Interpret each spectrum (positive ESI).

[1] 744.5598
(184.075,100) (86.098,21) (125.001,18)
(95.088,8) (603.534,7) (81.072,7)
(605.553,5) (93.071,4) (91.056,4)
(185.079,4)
Composition C41H79NO8P+; not identified further. Likely class: Glycerophospholipids. This scan alone may not settle the call. Observed at 5.6 min.
Peaks: m/z 184.075 C12H10NO+ | m/z 603.534 C39H71O4+ | m/z 605.553 C39H73O4+

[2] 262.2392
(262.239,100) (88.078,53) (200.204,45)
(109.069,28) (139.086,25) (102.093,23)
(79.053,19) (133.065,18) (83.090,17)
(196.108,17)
Not annotated. Observed at 2.4 min.

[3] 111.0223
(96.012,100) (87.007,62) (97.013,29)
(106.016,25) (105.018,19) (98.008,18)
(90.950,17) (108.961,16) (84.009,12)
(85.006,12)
Unassigned. Observed at 9.5 min.

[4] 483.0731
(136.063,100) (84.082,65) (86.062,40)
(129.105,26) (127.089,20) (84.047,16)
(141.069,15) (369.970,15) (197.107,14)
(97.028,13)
Not annotated. Observed at 2.2 min.

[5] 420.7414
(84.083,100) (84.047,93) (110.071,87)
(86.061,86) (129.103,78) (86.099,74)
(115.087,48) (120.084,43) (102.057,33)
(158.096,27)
Low-mass fragments fit 158.096 C11H12N+, 129.103 C6H13N2O+, 115.087 C5H11N2O+, 86.061 C4H8NO+. Observed at 2.3 min.

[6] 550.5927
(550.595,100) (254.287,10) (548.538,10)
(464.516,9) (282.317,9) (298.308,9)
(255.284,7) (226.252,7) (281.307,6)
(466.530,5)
Best ion formula, uncertain: C37H76NO+. This scan alone may not settle the call. Observed at 6.9 min.

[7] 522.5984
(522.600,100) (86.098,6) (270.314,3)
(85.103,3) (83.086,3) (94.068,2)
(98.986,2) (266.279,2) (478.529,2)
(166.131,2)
Best ion formula, uncertain: C36H76N+. Observed at 7.2 min.

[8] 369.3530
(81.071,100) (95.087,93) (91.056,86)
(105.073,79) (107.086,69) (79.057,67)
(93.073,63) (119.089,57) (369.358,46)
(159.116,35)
Best ion formula, uncertain: C27H45+. Much of the strong signal is not assigned to this ion. Observed at 0.2 min.

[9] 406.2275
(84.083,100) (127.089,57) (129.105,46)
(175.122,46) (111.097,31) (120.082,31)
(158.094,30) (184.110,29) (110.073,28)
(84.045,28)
Low-mass fragments fit 120.082 C8H10N+, 84.045 C4H6NO+. Commonly read as 120.082 (phenylalanine immonium), 84.045 (glutamate or glutamine fragment), though other structures fit. Observed at 2.3 min.

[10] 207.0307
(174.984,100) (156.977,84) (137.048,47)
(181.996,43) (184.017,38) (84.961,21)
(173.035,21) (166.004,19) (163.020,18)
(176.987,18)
No confident match or formula. Observed at 0.4 min.

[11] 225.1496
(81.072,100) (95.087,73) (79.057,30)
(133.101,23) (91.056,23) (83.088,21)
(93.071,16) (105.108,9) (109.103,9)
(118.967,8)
Composition C13H21O3+; not identified further. This scan alone may not settle the call. Much of the strong signal is not assigned to this ion. Observed at 2.6 min.

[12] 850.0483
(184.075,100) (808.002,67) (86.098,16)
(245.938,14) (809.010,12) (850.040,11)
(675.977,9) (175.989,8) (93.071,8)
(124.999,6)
Mass differences fit C3H6 to 808.002. Low-mass fragments fit 93.071 C7H9+. Observed at 6.8 min.

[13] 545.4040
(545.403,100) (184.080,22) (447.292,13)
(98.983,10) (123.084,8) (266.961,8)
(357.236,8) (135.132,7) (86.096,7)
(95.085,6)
Low-mass fragments fit 95.085 C7H11+, 86.096 C5H12N+. Commonly read as 86.096 (leucine or isoleucine immonium), though other structures fit. Observed at 3.7 min.

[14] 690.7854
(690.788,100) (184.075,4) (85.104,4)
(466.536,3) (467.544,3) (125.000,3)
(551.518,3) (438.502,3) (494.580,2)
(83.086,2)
Low-mass fragments fit 83.086 C6H11+. Observed at 6.9 min.

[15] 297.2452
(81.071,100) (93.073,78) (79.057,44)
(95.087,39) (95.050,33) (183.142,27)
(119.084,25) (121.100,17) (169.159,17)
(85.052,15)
Low-mass fragments fit 95.087 C7H11+, 81.071 C6H9+. Observed at 3.3 min.

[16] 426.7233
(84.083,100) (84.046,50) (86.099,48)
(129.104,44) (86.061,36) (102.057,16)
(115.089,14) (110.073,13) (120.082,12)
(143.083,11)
Low-mass fragments fit 120.082 C8H10N+, 86.061 C4H8NO+. Observed at 2.2 min.

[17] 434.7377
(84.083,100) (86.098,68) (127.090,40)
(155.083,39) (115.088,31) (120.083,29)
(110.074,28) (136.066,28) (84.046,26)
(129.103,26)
Unassigned. Observed at 2.2 min.

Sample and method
Organism or sample type: Mus musculus
Mass spectrometer: maXis
Health: uninfected control
Material: heart tissue
Data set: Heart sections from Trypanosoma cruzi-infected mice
